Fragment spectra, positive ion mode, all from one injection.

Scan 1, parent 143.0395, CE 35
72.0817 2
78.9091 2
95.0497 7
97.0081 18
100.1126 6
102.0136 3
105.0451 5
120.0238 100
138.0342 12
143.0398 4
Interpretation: Fragments with one fitting formula: 95.0497 C6H7O+. Formula: undetermined. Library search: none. tR 1394 s.

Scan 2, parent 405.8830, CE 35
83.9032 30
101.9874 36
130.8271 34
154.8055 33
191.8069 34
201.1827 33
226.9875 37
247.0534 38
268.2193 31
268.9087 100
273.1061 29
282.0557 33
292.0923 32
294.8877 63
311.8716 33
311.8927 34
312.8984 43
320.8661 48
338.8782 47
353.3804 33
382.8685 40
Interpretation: Reads as inorganic or metal-containing ion. tR 1338 s.

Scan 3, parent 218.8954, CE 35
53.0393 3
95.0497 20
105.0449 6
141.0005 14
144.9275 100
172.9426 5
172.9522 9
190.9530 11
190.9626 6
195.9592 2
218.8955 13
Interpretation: Reads as inorganic or metal-containing ion. The spectrum may be mixed. tR 1323 s.

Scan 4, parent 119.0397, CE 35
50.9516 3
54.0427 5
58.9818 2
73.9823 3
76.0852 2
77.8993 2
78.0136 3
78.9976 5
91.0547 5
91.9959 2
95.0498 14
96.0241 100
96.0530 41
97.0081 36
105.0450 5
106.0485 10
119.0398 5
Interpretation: Reads as aluminium adduct ion (AlC2H8N2O2+). tR 1395 s.

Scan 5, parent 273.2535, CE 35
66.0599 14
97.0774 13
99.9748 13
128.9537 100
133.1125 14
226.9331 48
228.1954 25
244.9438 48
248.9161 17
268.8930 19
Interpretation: Reads as inorganic or metal-containing ion. tR 1348 s.

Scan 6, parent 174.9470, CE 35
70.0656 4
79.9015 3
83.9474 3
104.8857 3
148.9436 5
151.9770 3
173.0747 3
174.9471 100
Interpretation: Reads as inorganic or metal-containing ion. tR 1339 s.

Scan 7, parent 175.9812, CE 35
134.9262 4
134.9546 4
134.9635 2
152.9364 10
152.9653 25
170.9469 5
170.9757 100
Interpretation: Reads as inorganic or metal-containing ion. tR 1396 s.

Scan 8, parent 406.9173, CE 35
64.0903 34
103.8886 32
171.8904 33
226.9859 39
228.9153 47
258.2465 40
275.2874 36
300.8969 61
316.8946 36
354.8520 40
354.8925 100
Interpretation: Reads as inorganic or metal-containing ion. tR 1397 s.

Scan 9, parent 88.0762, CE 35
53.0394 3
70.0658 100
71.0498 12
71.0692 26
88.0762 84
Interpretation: C4H10NO+; most likely C4H9NO as [M+H]+. No structure assigned. tR 1377 s.
Ranked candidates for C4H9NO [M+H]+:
0.08 3-aminobut-3-en-2-ol, C=C(N)C(C)O
0.03 2-(methylideneamino)propan-1-ol, C=NC(C)CO
0.89 none of these
Peaks:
88.0762 C4H10NO+ (precursor)
71.0498 C4H7O+ (loss of NH3)
70.0658 C4H8N+ (loss of H2O)

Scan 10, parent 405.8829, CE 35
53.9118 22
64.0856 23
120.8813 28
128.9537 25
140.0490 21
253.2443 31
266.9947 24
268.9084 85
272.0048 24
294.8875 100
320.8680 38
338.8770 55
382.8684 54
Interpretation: Reads as inorganic or metal-containing ion. tR 1399 s.

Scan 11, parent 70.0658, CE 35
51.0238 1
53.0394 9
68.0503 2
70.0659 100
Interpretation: Tentative composition C4H8N+. tR 1364 s.
Peaks:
70.0659 C4H8N+ (precursor)
53.0394 C4H5+ (loss of NH3)

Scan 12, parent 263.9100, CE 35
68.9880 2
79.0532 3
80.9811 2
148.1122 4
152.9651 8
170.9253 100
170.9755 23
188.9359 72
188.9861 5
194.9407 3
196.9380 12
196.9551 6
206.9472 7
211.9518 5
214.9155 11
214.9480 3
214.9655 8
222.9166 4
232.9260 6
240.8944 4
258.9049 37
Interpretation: Reads as inorganic or metal-containing ion. The spectrum may be mixed. tR 1379 s.

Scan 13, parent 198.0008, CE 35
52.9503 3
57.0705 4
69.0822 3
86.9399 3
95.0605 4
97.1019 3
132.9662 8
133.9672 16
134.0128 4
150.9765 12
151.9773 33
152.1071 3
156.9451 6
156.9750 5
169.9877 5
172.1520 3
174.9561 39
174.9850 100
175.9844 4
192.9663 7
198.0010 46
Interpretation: Reads as inorganic or metal-containing ion. The spectrum may be mixed. tR 1384 s.

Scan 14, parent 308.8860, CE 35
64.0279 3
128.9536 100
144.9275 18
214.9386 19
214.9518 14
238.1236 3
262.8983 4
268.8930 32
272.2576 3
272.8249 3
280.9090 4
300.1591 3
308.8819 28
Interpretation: Reads as inorganic or metal-containing ion. tR 1371 s.

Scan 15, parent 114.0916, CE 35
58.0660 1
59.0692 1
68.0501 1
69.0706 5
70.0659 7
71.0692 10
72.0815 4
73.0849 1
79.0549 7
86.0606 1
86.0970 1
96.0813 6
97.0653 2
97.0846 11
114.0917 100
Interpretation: C6H12NO+; most likely C6H11NO as [M+H]+. No structure assigned. tR 1367 s.
Ranked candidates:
0.11 Caprolactam, OC1=NCCCCC1 as [M+H]+
0.11 3-iminohexan-2-one, CCCC(=N)C(C)=O as [M+H]+
0.09 Aminocaproic acid, NCCCCCC(=O)O as [M+H-H2O]+
0.03 Leucine, CC(C)CC(N)C(=O)O as [M+H-H2O]+
0.66 none of these
Peaks:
114.0917 C6H12NO+ (precursor)
97.0653 C6H9O+ (loss of NH3)
96.0813 C6H10N+ (loss of H2O)
86.0970 C5H12N+ (loss of CO)
86.0606 C4H8NO+ (loss of C2H4)
79.0549 C6H7+ (loss of H2O + NH3)
72.0815 C4H10N+ (loss of C2H2O)
70.0659 C4H8N+ (loss of C2H4O)
69.0706 C5H9+ (loss of CH3NO)
68.0501 C4H6N+ (loss of C2H6O)
58.0660 C3H8N+ (loss of C3H4O)

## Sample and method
Mass spectrometer: Q Exactive
Preparation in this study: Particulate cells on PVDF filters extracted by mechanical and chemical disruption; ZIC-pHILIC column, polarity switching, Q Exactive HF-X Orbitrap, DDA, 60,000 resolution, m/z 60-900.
Run details: time: 24 hours; setting: Puget Sound seawater, 8 m depth, summer; treatment: 13C7,15N-labelled homarine; dose: 90 nM; latitude and longitude as deposited: 48.15 N, 123.01 W; method: HILIC positive mode DDA; material: marine particulate matter on filter
Title: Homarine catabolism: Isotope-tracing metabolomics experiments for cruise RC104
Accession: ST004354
